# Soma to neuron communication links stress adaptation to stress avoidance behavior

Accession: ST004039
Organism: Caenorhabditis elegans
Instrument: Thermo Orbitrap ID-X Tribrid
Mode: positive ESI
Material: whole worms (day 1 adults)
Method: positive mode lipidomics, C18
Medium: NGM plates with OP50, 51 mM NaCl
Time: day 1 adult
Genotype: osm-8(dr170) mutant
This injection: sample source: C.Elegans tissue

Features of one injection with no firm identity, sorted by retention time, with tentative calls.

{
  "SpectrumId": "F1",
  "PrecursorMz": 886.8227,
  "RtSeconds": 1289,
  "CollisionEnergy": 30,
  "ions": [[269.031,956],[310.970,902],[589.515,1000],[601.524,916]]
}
The ion is C57H108NO5+. A better scan would help confirm this.

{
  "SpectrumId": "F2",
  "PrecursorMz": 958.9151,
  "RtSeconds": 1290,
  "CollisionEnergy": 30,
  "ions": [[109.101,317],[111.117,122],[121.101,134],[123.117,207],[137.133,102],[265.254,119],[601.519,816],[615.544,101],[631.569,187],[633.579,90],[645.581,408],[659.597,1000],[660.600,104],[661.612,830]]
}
Ion formula probably C62H120NO5+. This ion alone may not settle the call. The spectrum may be mixed.
Assigned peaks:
- 661.612 C43H81O4+
- 659.597 C43H79O4+
- 645.581 C42H77O4+
- 137.133 C10H17+
- 123.117 C9H15+
- 121.101 C9H13+
- 111.117 C8H15+
- 109.101 C8H13+

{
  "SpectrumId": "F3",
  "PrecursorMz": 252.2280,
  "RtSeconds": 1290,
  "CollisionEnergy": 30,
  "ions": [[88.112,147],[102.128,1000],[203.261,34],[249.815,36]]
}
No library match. No formula scored well. Low-mass fragments fit 102.128 C6H16N+, 88.112 C5H14N+.

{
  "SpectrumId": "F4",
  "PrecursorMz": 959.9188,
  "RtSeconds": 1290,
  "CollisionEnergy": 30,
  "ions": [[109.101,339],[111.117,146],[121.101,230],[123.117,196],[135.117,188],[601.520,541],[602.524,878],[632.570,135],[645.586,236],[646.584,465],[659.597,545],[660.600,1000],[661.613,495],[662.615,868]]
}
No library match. No formula scored well. Low-mass fragments fit 135.117 C10H15+, 123.117 C9H15+, 121.101 C9H13+, 111.117 C8H15+, 109.101 C8H13+. The spectrum may be mixed.

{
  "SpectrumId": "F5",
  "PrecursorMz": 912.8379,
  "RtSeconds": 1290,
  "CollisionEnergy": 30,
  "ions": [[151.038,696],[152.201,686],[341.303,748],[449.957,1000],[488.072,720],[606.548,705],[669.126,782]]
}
Ion formula probably C59H110NO5+. A better scan would help confirm this.

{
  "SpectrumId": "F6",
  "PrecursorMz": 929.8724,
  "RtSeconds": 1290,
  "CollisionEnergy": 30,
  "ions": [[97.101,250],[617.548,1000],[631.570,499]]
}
Ion formula probably C60H114NO5+.

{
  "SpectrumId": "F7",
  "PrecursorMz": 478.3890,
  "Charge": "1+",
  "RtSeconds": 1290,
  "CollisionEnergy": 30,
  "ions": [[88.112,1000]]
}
The ion is C29H52NO4+. Likely class: Steroids and steroid derivatives.
Assigned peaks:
- 88.112 C5H14N+

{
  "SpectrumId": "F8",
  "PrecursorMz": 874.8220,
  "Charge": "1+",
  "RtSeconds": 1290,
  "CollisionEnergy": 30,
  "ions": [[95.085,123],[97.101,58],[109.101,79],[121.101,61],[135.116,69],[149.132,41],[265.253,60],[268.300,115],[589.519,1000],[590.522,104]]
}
Ion formula probably C56H108NO5+.
Assigned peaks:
- 589.519 C38H69O4+
- 268.300 C18H38N+
- 265.253 C18H33O+
- 149.132 C11H17+
- 135.116 C10H15+
- 121.101 C9H13+
- 109.101 C8H13+
- 97.101 C7H13+
- 95.085 C7H11+

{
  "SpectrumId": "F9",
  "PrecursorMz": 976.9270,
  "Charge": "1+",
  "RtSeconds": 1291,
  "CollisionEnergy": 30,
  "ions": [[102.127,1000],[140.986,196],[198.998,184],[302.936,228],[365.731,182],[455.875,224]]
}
Ion formula probably C62H122NO6+. Much of the strong signal is not assigned to this ion.

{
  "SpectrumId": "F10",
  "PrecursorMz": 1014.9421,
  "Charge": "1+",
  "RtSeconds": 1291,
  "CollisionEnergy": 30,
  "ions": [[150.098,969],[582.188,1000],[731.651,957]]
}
Ion formula probably C65H124NO6+.

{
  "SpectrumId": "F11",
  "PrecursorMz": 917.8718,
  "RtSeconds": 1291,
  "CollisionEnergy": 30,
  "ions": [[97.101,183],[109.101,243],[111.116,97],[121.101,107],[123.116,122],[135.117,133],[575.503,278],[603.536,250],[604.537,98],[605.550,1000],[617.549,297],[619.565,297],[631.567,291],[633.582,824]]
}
Ion formula probably C59H114NO5+.

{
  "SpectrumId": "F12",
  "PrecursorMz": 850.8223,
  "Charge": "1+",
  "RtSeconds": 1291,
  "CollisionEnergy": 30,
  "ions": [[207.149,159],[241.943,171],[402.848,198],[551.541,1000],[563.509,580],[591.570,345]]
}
The ion is C54H108NO5+.

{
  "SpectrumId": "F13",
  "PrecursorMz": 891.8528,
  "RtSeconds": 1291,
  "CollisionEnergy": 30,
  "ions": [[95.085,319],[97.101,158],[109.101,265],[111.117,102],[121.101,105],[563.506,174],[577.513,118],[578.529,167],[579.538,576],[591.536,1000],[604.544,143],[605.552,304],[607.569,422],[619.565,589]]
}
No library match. No formula scored well. Low-mass fragments fit 121.101 C9H13+, 111.117 C8H15+, 109.101 C8H13+, 97.101 C7H13+, 95.085 C7H11+.

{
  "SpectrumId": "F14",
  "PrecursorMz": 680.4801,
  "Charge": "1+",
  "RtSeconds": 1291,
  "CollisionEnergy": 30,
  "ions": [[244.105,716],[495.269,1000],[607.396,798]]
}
The ion is C42H67NO4P+. This ion alone may not settle the call.

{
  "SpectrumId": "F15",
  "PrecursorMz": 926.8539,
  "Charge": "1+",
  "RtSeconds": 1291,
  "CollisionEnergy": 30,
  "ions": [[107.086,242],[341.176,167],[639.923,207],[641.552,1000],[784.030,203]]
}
Ion formula probably C60H112NO5+. A better scan would help confirm this.
